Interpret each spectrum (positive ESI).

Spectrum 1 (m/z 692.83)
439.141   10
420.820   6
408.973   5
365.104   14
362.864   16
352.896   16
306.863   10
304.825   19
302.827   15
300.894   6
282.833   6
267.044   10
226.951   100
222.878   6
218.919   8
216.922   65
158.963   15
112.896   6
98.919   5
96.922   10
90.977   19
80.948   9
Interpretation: Reads as inorganic or metal-containing ion. RT = 2.7 min

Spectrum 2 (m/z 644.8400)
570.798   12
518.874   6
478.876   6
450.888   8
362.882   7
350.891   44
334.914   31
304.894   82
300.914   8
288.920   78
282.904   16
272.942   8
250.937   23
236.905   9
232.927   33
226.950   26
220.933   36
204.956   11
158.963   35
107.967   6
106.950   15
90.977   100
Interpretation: Reads as inorganic or metal-containing ion. RT = 2.5 min

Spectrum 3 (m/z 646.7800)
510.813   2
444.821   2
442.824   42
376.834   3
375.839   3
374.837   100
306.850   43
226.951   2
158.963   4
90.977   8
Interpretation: Reads as inorganic or metal-containing ion. RT = 2.6 min

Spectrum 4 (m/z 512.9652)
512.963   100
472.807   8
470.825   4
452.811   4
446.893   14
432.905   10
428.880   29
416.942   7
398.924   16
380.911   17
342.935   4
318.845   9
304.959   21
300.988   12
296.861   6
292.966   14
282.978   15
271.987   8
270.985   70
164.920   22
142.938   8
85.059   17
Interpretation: Reads as inorganic or metal-containing ion. RT = 3.4 min

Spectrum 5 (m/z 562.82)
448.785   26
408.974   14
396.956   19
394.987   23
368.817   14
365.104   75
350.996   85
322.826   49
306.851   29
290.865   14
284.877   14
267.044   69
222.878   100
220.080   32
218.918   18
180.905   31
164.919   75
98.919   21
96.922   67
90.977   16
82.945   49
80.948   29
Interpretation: Reads as inorganic or metal-containing ion. RT = 2.8 min

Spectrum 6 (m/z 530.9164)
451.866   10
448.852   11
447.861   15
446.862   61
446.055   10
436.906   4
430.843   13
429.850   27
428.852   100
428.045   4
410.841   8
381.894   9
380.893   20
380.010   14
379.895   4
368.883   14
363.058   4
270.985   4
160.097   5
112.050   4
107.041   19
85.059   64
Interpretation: Reads as inorganic or metal-containing ion. RT = 3.6 min

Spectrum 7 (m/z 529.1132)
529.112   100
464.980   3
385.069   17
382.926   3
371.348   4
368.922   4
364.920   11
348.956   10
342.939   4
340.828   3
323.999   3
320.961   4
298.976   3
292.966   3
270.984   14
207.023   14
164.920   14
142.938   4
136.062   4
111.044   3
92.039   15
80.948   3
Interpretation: Fragments with one fitting formula: 136.062 C5H6N5+, 111.044 C6H7O2+. Possible markers: 136.062 (protonated adenine). Formula: undetermined. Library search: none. RT = 3.2 min

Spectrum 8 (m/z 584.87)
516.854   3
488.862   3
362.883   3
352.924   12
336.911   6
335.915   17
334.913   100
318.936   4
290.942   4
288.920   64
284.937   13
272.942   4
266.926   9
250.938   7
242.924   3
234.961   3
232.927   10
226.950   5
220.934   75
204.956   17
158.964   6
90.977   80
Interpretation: Reads as inorganic or metal-containing ion. RT = 2.5 min

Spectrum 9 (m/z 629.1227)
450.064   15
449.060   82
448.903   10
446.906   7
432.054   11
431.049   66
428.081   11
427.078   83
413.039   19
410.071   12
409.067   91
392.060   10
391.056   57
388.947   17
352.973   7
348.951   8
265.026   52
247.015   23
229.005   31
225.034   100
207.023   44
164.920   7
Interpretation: Formula: undetermined. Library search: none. RT = 2.8 min

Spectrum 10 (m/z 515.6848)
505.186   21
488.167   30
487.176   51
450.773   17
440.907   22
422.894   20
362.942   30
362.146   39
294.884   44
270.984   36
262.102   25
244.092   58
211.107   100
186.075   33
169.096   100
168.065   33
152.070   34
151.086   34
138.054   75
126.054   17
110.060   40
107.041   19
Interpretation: Fragments with one fitting formula: 110.060 C6H8NO+. Formula: undetermined. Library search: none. RT = 3.5 min

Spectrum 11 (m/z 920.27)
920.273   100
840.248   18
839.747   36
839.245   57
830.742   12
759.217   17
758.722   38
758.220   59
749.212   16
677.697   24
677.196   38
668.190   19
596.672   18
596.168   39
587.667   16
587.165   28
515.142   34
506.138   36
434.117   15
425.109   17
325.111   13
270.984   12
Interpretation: Formula: undetermined. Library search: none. RT = 3.4 min

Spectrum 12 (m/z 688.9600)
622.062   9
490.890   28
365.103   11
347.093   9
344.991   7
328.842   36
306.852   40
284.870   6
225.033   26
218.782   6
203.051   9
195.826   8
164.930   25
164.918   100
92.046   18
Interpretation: Reads as inorganic or metal-containing ion. RT = 2.9 min

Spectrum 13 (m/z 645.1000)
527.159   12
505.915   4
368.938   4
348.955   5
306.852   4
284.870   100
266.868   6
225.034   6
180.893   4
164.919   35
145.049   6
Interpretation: Reads as inorganic or metal-containing ion. RT = 2.9 min

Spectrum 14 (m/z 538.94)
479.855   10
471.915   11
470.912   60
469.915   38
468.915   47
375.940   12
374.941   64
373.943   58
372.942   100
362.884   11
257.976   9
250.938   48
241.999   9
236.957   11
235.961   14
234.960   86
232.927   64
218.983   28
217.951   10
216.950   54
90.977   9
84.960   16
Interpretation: Reads as inorganic or metal-containing ion. RT = 2.4 min

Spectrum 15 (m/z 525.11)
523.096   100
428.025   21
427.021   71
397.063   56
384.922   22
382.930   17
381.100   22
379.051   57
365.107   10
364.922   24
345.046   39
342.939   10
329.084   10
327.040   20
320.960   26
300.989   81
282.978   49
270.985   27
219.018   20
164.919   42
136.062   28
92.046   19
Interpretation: Fragments with one fitting formula: 136.062 C5H6N5+. Possible markers: 136.062 (protonated adenine). Formula: undetermined. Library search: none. RT = 3.1 min

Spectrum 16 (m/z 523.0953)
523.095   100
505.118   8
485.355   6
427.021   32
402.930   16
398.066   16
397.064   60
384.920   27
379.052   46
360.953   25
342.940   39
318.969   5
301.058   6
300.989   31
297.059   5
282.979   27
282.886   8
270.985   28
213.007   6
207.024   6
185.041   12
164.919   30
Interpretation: Formula: undetermined. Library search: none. RT = 3.1 min

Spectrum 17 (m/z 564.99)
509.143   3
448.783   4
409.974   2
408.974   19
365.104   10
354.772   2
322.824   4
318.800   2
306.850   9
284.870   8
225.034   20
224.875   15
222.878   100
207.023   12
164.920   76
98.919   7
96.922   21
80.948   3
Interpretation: Reads as inorganic or metal-containing ion. RT = 2.8 min

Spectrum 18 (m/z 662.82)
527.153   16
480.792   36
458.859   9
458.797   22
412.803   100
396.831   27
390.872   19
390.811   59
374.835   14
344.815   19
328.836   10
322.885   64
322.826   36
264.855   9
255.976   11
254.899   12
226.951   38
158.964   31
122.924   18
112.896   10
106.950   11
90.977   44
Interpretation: Reads as inorganic or metal-containing ion. RT = 2.7 min

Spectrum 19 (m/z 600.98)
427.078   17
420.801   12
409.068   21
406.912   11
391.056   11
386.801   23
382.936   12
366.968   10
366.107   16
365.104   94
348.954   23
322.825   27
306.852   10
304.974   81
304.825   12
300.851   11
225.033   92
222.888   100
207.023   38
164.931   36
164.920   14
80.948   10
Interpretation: Reads as inorganic or metal-containing ion. RT = 2.8 min

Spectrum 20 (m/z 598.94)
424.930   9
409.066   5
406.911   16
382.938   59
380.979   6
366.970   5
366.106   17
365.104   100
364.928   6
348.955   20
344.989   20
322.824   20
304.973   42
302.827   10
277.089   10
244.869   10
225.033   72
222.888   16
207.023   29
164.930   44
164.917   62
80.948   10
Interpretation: Reads as inorganic or metal-containing ion. RT = 2.8 min

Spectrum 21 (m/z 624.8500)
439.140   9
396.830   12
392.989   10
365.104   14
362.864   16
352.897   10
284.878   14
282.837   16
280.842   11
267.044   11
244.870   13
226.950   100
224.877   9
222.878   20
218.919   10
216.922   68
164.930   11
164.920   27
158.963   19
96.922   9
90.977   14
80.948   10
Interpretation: Reads as inorganic or metal-containing ion. RT = 2.7 min

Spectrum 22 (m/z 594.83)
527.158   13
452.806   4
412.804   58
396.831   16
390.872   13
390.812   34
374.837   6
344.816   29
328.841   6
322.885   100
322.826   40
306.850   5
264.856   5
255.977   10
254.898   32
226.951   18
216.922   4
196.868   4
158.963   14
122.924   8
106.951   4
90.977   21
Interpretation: Reads as inorganic or metal-containing ion. RT = 2.7 min

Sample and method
Organism or sample type: Nostoc punctiforme
MS platform: Q Exactive
Study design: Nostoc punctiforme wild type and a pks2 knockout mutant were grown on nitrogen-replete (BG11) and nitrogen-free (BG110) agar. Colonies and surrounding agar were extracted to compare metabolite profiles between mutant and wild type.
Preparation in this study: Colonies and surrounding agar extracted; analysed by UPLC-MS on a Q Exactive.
Strain: ATCC 29133 (PCC 73102)
Extract: agar surrounding colonies
Genotype: pks2 knockout
Data set: Nostoc punctiforme ATCC 29133
